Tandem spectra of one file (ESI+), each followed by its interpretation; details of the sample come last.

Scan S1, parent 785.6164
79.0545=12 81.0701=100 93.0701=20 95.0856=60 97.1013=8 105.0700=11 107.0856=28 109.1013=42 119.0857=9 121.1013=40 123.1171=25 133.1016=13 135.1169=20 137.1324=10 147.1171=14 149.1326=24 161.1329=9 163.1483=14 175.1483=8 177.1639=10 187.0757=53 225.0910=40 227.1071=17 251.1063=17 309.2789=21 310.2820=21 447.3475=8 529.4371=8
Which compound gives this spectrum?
Fragments with one fitting formula: 163.1483 C12H19+, 161.1329 C12H17+, 149.1326 C11H17+, 147.1171 C11H15+, 137.1324 C10H17+, 135.1169 C10H15+, 133.1016 C10H13+, 123.1171 C9H15+, 121.1013 C9H13+, 119.0857 C9H11+, 109.1013 C8H13+, 107.0856 C8H11+, 105.0700 C8H9+, 97.1013 C7H13+, 95.0856 C7H11+, 93.0701 C7H9+, 81.0701 C6H9+, 79.0545 C6H7+. tR 413 s.

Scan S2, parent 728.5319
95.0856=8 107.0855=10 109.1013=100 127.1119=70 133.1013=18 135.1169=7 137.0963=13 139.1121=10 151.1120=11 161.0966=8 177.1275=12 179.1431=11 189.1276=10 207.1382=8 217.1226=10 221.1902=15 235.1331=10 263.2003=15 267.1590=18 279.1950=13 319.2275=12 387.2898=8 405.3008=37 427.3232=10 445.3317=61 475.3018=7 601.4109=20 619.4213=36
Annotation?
Fragments with one fitting formula: 139.1121 C9H15O+, 135.1169 C10H15+, 133.1013 C10H13+, 109.1013 C8H13+, 107.0855 C8H11+, 95.0856 C7H11+. tR 416 s.

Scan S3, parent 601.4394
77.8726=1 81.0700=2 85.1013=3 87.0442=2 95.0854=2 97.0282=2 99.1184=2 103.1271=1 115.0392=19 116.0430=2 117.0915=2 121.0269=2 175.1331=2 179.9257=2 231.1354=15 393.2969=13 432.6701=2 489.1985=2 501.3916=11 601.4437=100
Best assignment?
Fragments with one fitting formula: 117.0915 C6H13O2+, 115.0392 C5H7O3+, 95.0854 C7H11+, 87.0442 C4H7O2+, 85.1013 C6H13+, 81.0700 C6H9+. tR 419 s.

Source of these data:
Source: Amycolatopsis
Acquired on: Q-Exactive
Preparation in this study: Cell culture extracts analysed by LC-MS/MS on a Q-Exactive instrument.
Study design: Non-targeted MS/MS profiling of extracts from Amycolatopsis cell cultures, with blank runs included.
This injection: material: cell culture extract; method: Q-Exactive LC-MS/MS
Project: Amycolatopsis Extracts
